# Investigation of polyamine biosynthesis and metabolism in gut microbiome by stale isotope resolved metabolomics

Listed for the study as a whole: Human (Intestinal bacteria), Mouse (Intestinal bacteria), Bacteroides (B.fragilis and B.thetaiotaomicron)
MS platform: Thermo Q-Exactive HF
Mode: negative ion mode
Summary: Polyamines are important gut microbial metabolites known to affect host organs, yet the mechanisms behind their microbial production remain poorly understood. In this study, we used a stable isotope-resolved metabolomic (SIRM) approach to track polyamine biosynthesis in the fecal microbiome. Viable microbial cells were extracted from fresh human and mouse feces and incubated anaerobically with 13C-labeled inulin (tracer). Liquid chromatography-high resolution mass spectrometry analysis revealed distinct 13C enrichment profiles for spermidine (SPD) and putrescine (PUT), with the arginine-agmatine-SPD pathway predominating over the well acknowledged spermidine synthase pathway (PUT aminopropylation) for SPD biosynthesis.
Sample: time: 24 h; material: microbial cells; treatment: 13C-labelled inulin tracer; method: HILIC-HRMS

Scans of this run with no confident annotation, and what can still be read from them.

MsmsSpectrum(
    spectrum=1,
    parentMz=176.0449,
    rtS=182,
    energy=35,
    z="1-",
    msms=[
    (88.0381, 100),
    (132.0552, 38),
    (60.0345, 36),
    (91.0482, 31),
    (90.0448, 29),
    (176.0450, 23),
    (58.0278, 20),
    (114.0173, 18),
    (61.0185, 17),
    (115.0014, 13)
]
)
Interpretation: Mass differences fit CO2 to 132.0552, C3H2O3 to 90.0448.

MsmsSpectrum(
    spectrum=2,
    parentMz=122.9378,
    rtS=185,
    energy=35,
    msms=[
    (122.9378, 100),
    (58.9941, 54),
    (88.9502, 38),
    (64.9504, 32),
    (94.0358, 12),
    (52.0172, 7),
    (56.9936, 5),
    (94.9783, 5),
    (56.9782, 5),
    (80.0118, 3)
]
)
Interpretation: Likely inorganic or metal-containing ion. Confidence 0.80.

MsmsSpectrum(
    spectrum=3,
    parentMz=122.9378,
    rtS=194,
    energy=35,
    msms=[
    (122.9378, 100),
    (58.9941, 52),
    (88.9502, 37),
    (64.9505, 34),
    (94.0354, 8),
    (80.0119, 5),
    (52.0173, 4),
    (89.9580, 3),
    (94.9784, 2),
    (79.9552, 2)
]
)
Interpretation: Likely inorganic or metal-containing ion. Confidence 0.80.

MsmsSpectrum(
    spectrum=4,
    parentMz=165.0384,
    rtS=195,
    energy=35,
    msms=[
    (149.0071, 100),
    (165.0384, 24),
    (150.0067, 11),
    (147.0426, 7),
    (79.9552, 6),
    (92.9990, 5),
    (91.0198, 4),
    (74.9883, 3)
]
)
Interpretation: Formula candidates: C9H9OS- 0.22.

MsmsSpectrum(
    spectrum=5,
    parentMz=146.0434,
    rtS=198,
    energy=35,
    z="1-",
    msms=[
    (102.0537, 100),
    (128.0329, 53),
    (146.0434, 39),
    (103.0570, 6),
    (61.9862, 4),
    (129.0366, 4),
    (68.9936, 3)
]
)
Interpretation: Mass differences fit H2O to 128.0329, CO2 to 102.0537.

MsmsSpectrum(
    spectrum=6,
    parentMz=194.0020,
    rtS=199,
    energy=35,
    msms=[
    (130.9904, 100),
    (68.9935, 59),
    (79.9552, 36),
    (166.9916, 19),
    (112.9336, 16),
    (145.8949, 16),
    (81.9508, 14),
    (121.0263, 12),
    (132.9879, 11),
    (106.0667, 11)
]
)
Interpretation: Mass differences fit HCN to 166.9916.

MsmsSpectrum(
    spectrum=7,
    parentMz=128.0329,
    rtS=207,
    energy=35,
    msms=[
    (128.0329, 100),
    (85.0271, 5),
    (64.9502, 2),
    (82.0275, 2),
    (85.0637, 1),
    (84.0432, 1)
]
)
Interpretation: Mass differences fit HNCO to 85.0271, CO2 to 84.0432, CH2O2 to 82.0275.

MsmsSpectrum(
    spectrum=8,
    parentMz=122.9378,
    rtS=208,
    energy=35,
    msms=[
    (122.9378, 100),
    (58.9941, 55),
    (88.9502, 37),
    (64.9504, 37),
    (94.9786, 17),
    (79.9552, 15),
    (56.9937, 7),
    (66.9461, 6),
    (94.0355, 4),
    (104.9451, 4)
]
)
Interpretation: Likely inorganic or metal-containing ion. Confidence 0.80.
